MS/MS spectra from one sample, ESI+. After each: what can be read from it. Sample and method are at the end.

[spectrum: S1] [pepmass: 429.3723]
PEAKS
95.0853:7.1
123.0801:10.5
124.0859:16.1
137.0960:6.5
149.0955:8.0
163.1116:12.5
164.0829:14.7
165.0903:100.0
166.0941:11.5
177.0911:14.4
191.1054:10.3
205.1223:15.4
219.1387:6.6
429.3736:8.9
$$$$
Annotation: C29H49O2+; most likely C29H48O2 as [M+H]+. No structure assigned. Likely class: Prenol lipids. Confidence 0.71. RT 11.1 min.
Candidates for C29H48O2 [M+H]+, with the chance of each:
C=C(C)CCCC(C)CCCC(C)CCCC1(C)CCc2c(C)c(O)c(C)c(C)c2O1, p=0.30
C=C(C)C(CCC(C)CCCC(C)C)CCC1(C)CCc2c(C)c(O)c(C)c(C)c2O1, p=0.03
not listed, p=0.67
Peak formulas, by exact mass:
95.0853 C7H11+
137.0960 C9H13O+
149.0955 C10H13O+
163.1116 C11H15O+
164.0829 C10H12O2+•
165.0903 C10H13O2+
177.0911 C11H13O2+
191.1054 C12H15O2+
205.1223 C13H17O2+
219.1387 C14H19O2+
429.3736 C29H49O2+ (precursor)

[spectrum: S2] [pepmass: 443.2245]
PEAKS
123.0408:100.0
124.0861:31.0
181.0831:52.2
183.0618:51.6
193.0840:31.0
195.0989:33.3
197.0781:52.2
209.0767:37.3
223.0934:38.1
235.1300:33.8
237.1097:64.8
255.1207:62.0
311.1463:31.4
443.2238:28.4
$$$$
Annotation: Tentative composition C20H36NaO9+. This scan alone may not settle the call. Confidence 0.72. RT 12.2 min.
Peak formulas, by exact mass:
183.0618 C7H12NaO4+
193.0840 C9H14NaO3+
223.0934 C10H16NaO4+
235.1300 C12H20NaO3+
311.1463 C14H24NaO6+
443.2238 C20H36NaO9+ (precursor)

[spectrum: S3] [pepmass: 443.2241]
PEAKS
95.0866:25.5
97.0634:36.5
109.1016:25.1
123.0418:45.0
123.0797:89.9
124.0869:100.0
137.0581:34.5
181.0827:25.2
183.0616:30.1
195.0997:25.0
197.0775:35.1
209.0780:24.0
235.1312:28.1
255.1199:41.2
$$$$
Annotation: Fragments with one fitting formula: 109.1016 C8H13+. No formula scored well. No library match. RT 11.4 min.

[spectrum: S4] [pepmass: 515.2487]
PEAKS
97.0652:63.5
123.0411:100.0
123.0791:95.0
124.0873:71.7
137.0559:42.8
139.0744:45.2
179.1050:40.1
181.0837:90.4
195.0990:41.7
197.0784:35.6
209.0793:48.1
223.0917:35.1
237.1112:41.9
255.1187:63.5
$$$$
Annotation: Tentative composition C21H35N6O9+. The call may need more than this one scan. Confidence 0.52. RT 11.0 min.
Peak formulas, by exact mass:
97.0652 C6H9O+
124.0873 C6H10N3+
139.0744 C8H11O2+
179.1050 C9H13N3O+•
223.0917 C7H15N2O6+

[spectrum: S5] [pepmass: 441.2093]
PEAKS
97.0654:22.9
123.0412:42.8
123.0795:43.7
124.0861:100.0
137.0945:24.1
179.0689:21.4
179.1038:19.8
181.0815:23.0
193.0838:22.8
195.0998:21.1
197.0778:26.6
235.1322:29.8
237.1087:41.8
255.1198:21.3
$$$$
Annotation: Fragments with one fitting formula: 124.0861 C6H10N3+, 97.0654 C6H9O+. No formula scored well. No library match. RT 11.6 min.

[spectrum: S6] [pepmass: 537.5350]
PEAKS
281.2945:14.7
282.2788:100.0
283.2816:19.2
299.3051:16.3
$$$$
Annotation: Tentatively N-[2-(hexadecanoylamino)ethyl]hexadecanamide, CCCCCCCCCCCCCCCC(=O)NCCNC(=O)CCCCCCCCCCCCCCC or a related isomer (C34H68N2O2, [M+H]+). Likely class: Fatty Acyls. Confidence 0.68. RT 11.8 min.
Candidates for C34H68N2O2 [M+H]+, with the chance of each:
N-[2-(hexadecanoylamino)ethyl]hexadecanamide, CCCCCCCCCCCCCCCC(=O)NCCNC(=O)CCCCCCCCCCCCCCC, p=0.68
not listed, p=0.32
Peak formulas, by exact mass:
281.2945 C18H37N2+
282.2788 C18H36NO+
299.3051 C18H39N2O+

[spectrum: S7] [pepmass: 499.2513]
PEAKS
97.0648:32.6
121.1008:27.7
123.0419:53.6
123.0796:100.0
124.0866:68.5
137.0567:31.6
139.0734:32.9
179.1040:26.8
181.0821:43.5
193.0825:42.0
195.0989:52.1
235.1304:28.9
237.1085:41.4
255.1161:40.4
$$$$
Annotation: Tentative composition C23H40NaO10+. Confidence 0.56. RT 11.1 min.
Peak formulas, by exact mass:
97.0648 C6H9O+
121.1008 C9H13+
139.0734 C6H12NaO2+
179.1040 C9H16NaO2+
193.0825 C9H14NaO3+
235.1304 C12H20NaO3+

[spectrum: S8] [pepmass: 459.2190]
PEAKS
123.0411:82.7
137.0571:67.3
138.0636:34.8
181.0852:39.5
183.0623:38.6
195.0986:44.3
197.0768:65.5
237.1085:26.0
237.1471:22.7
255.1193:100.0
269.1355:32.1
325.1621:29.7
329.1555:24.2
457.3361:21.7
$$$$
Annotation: Tentative composition C20H36NaO10+. This ion alone may not settle the call. Confidence 0.77. RT 12.3 min.
Peak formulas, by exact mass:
183.0623 C7H12NaO4+
237.1471 C14H21O3+
269.1355 C12H22NaO5+
329.1555 C14H26NaO7+

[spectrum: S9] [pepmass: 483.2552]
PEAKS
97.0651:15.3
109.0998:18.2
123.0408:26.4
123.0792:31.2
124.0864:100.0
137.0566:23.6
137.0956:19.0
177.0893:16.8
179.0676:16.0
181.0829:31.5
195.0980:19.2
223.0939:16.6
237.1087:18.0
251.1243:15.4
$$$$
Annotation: Fragments with one fitting formula: 124.0864 C6H10N3+, 97.0651 C6H9O+. No formula scored well. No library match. RT 11.4 min.

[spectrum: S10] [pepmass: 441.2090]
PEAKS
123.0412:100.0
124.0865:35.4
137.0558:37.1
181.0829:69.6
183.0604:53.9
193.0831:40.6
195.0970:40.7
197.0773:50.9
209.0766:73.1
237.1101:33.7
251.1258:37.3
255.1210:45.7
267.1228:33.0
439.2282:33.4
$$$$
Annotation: C20H34NaO9+; most likely C20H34O9 as [M+Na]+. No structure assigned. This scan alone may not settle the call. Confidence 0.78. RT 12.2 min.
Peak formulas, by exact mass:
193.0831 C9H14NaO3+
267.1228 C14H19O5+

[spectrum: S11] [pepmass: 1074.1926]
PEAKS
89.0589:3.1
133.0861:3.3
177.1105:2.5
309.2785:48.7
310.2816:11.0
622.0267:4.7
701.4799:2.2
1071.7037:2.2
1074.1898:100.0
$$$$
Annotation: Fragments with one fitting formula: 133.0861 C6H13O3+, 89.0589 C4H9O2+. No formula scored well. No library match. RT 11.2 min.

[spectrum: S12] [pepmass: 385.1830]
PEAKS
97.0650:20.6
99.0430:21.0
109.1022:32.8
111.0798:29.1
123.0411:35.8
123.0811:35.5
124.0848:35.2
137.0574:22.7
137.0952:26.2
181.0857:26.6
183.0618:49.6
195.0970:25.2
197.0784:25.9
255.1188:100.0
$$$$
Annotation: Fragments with one fitting formula: 97.0650 C6H9O+. Candidate ion formulas, none certain: C17H30NaO8+, score 0.18. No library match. RT 11.5 min.

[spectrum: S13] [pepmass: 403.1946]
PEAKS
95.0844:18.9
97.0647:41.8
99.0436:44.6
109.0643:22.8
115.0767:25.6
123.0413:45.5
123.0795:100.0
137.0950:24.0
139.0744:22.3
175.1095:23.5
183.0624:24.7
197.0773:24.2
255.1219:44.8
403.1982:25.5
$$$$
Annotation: Fragments with one fitting formula: 97.0647 C6H9O+. No formula scored well. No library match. RT 11.0 min.

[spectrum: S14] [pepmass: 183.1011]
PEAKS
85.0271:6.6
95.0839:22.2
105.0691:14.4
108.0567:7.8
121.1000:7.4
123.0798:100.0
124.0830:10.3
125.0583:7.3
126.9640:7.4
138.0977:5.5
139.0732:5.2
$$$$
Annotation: Ion formula C10H15O3+; adduct and structure open. This scan alone may not settle the call. Confidence 0.95. RT 11.0 min.
Peak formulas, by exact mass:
105.0691 C8H9+ (C2H6O3 lost)
121.1000 C9H13+ (CH2O3 lost)

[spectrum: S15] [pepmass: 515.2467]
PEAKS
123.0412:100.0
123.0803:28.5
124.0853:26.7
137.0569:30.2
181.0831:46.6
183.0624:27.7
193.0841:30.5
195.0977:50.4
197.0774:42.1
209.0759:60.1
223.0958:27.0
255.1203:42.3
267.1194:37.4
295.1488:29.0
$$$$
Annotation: Tentative composition C21H35N6O9+. The call may need more than this one scan. Confidence 0.61. RT 12.1 min.
Peak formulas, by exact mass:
193.0841 C9H11N3O2+•
223.0958 C12H15O4+
295.1488 C11H23N2O7+

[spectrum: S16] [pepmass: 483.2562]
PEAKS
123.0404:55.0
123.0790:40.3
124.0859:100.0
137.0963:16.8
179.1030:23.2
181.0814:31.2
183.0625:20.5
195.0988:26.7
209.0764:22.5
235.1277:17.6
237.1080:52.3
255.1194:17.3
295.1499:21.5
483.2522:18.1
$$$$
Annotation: Fragments with one fitting formula: 137.0963 C9H13O+, 124.0859 C6H10N3+. Candidate ion formulas, none certain: C21H35N6O7+, score 0.09. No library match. RT 11.9 min.

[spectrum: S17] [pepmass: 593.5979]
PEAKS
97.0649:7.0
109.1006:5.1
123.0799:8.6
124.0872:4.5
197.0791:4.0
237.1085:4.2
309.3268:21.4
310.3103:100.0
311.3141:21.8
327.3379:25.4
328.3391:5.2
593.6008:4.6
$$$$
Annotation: Likely CCCCCCCCCCCCCCCCCC(=O)NCCNC(=O)CCCCCCCCCCCCCCCCC or a close isomer (C38H76N2O2, [M+H]+). Likely class: Fatty Acyls. Confidence 0.71. RT 11.4 min.
Candidates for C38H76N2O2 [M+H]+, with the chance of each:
CCCCCCCCCCCCCCCCCC(=O)NCCNC(=O)CCCCCCCCCCCCCCCCC, p=0.71
not listed, p=0.29
Peak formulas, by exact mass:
97.0649 C6H9O+
109.1006 C8H13+
309.3268 C20H41N2+
310.3103 C20H40NO+
327.3379 C20H43N2O+
593.6008 C38H77N2O2+ (precursor)

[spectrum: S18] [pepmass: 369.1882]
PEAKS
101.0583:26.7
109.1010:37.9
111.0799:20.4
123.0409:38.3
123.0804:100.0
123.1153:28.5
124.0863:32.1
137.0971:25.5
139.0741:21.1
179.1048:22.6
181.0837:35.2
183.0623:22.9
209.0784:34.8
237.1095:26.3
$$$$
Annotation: Fragments with one fitting formula: 109.1010 C8H13+. Candidate ion formulas, none certain: C17H30NaO7+, score 0.13. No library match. RT 11.2 min.

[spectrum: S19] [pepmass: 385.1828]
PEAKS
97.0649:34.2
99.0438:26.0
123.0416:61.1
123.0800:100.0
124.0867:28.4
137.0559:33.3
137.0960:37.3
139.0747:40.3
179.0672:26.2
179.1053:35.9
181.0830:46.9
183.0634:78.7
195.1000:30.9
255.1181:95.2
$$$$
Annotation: Fragments with one fitting formula: 137.0960 C9H13O+, 99.0438 C5H7O2+, 97.0649 C6H9O+. No formula scored well. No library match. RT 11.0 min.

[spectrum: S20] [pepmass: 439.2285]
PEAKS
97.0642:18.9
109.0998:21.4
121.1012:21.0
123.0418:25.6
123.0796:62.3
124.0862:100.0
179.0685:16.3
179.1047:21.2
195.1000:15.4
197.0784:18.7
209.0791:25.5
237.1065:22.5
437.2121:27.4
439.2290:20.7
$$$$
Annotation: Fragments with one fitting formula: 124.0862 C6H10N3+, 121.1012 C9H13+. No formula scored well. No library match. RT 11.1 min.

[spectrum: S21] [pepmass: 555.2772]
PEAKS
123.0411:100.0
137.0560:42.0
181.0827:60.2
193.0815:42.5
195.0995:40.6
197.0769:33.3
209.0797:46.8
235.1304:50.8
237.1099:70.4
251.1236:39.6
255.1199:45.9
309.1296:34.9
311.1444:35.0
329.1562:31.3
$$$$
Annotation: Candidate ion formulas, none certain: C26H44NaO11+, score 0.18. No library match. RT 12.2 min.

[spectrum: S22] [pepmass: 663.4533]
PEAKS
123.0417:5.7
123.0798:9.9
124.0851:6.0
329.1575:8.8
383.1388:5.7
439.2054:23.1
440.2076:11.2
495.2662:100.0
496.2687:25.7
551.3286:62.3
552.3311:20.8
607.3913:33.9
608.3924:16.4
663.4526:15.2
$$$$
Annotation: [M+H]+ of C42H63O4P, probably Tris(2,4-di-tert-butylphenyl)phosphate, CC(C)(C)c1ccc(OP(=O)(Oc2ccc(C(C)(C)C)cc2C(C)(C)C)Oc2ccc(C(C)(C)C)cc2C(C)(C)C)c(C(C)(C)C)c1. Likely class: Organic phosphoric acids and derivatives. Confidence 0.81. RT 11.5 min.
Candidates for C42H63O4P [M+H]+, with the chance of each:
Tris(2,4-di-tert-butylphenyl)phosphate, CC(C)(C)c1ccc(OP(=O)(Oc2ccc(C(C)(C)C)cc2C(C)(C)C)Oc2ccc(C(C)(C)C)cc2C(C)(C)C)c(C(C)(C)C)c1, p=0.81
not listed, p=0.19
Peak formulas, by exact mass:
383.1388 C22H24O4P+
495.2662 C30H40O4P+
551.3286 C34H48O4P+
607.3913 C38H56O4P+ (C4H8 lost)
663.4526 C42H64O4P+ (precursor)

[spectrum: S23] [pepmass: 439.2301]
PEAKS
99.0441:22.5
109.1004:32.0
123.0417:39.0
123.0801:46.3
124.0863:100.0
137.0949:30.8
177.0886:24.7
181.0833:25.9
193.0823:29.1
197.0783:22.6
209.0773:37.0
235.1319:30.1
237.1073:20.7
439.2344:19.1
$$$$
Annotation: Fragments with one fitting formula: 124.0863 C6H10N3+, 109.1004 C8H13+, 99.0441 C5H7O2+. Candidate ion formulas, none certain: C19H31N6O6+, score 0.11. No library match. RT 11.7 min.

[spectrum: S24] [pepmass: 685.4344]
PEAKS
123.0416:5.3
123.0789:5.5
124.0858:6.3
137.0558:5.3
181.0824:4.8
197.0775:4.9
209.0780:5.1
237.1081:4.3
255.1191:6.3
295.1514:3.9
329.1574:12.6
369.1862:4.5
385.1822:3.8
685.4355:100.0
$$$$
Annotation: Fragments with one fitting formula: 124.0858 C6H10N3+. No formula scored well. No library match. RT 11.5 min.

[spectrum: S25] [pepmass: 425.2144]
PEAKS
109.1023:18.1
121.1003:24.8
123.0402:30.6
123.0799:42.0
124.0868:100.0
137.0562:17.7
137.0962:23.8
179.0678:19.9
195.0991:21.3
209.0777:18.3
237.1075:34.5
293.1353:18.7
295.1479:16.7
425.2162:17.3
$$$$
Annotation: C20H34NaO8+; most likely C20H34O8 as [M+Na]+. No structure assigned. This scan alone may not settle the call. Confidence 0.86. RT 11.6 min.
Peak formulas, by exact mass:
121.1003 C9H13+
137.0962 C9H13O+
179.0678 C8H12NaO3+
293.1353 C14H22NaO5+
425.2162 C20H34NaO8+ (precursor)

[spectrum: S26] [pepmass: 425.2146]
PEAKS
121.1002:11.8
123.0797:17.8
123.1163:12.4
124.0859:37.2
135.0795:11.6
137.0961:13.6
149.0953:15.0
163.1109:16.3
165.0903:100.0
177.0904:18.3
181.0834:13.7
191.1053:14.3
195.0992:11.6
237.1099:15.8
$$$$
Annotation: C20H34NaO8+; most likely C20H34O8 as [M+Na]+. No structure assigned. This scan alone may not settle the call. Confidence 0.83. RT 11.0 min.
Peak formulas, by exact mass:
121.1002 C9H13+
123.1163 C9H15+
135.0795 C9H11O+
137.0961 C9H13O+
149.0953 C10H13O+
163.1109 C11H15O+
165.0903 C10H13O2+
177.0904 C11H13O2+
191.1053 C12H15O2+

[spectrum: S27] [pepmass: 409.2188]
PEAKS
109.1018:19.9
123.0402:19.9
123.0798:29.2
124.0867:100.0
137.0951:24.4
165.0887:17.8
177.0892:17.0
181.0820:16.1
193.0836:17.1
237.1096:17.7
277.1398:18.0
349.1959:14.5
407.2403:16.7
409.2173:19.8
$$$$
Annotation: Losses from the precursor: C2H4O2 to 349.1959. Fragments with one fitting formula: 109.1018 C8H13+. No formula scored well. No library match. RT 11.4 min.

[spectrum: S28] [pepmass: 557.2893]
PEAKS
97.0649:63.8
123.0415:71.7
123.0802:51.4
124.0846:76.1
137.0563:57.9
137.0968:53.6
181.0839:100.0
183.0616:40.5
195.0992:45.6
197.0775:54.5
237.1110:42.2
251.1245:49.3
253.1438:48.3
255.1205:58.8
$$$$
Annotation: Fragments with one fitting formula: 97.0649 C6H9O+. No formula scored well. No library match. RT 11.8 min.

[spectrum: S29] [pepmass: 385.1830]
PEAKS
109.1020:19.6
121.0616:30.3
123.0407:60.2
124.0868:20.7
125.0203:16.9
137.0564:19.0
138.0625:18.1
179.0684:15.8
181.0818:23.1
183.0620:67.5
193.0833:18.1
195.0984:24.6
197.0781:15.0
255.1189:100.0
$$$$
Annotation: No formula scored well. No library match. RT 12.1 min.

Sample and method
Source given for the study: Homo sapiens
MS platform: maXis
Run details: method: C18 RP-UHPLC, positive polarity, Bruker maXis Impact; extract: ethanol
Title: CIAO C18-LC-MS/MS Positive Polarity
Tags: fecal, plasma, food
Accession: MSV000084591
